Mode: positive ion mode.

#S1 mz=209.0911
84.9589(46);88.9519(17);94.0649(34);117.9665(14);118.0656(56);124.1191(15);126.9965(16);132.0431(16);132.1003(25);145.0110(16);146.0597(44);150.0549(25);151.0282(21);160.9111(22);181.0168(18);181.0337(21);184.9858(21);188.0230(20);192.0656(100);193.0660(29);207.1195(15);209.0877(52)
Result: Small ions: 118.0656 C8H8N+, 94.0649 C6H8N+. No confident formula. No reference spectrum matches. RT 0.9 min.

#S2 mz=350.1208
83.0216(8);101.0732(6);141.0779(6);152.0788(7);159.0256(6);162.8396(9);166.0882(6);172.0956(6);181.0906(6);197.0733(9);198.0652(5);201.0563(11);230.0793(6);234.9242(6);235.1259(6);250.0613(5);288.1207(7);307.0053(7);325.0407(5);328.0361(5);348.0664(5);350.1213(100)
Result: Best ion formula, uncertain: C15H21NNaO7+. This scan alone may not settle the call. RT 1.3 min.

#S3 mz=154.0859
78.9972(7);81.9263(6);90.9467(4);93.0701(5) [C7H9+ (CH3NO2 lost)];95.0872(6);97.0278(6) [C5H5O2+ (C3H7N lost)];113.9631(10);125.0162(6);126.0910(100) [C7H12NO+ (CO lost)];127.0930(8);131.9730(3);132.0241(7);134.9415(4);141.0366(7);143.0410(13);151.0167(5);152.0450(5);154.0864(6) [C8H12NO2+ precursor]
Result: Ion formula C8H12NO2+; adduct and structure open. This scan alone may not settle the call. Confidence 0.94. RT 1.5 min.

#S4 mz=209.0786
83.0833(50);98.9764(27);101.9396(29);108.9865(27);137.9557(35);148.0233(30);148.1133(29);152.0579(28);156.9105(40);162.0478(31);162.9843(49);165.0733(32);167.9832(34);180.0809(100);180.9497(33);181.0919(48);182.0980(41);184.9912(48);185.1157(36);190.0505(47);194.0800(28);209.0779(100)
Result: Best ion formula, uncertain: C9H14NaO4+. Another ion of the same compound would help confirm this. Much of the strong signal is not assigned to this ion. RT 1.8 min.

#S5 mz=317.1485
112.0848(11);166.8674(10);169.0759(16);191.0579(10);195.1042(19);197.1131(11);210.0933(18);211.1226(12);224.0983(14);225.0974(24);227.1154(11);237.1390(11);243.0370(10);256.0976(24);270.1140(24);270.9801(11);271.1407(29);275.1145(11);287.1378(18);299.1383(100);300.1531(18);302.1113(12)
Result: Best ion formula, uncertain: C17H21N2O4+. This scan alone may not settle the call. RT 3.2 min.

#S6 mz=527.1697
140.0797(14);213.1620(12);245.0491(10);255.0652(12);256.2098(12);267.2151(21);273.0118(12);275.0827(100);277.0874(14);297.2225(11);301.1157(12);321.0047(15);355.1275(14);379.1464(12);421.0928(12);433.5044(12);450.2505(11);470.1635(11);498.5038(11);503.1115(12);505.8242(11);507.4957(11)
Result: Ion formula C30H24N4NaO4+; adduct and structure open. Another ion of the same compound would help confirm this. RT 3.2 min.

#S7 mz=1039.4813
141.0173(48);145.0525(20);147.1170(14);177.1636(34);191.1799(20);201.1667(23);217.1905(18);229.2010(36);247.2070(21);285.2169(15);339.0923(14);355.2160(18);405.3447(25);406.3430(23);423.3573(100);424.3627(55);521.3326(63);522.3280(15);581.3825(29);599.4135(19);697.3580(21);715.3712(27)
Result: Small ions: 147.1170 C11H15+. No confident formula. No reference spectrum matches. RT 4.0 min.

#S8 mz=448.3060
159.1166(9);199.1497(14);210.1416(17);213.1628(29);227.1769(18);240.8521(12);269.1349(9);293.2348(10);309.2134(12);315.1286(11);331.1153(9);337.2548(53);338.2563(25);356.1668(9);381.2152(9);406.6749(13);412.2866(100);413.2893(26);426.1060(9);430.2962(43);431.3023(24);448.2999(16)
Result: C26H42NO5+; most likely C26H41NO5 as [M+H]+. No structure assigned. RT 4.2 min.

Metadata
Sample origin: Homo sapiens
Mass spectrometer: maXis 4G
Preparation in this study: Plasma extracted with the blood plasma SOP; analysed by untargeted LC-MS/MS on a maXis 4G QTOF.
Run details: material: blood plasma; clinical group: liver cirrhosis
Study: Nobel twin study blood plasma
MassIVE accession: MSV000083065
